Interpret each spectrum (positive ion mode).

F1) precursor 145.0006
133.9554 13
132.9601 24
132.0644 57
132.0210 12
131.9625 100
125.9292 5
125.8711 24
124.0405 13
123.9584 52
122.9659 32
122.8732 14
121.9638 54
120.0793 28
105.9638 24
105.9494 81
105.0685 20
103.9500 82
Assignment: Reads as inorganic or metal-containing ion. Confidence 0.65. It comes off at 634 s.

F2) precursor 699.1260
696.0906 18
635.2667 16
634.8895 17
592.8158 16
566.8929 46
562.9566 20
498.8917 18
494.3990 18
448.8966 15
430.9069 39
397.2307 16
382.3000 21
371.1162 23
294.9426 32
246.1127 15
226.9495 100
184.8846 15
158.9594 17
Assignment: Reads as inorganic or metal-containing ion. Confidence 0.65. It comes off at 639 s.

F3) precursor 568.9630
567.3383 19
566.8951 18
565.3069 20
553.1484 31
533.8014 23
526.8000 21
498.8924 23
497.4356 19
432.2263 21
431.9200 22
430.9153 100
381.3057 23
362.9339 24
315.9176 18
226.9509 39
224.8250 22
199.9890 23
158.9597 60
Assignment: Reads as inorganic or metal-containing ion. Confidence 0.65. It comes off at 642 s.

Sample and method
Source given for the study: Homo sapiens
MS platform: maXis
Study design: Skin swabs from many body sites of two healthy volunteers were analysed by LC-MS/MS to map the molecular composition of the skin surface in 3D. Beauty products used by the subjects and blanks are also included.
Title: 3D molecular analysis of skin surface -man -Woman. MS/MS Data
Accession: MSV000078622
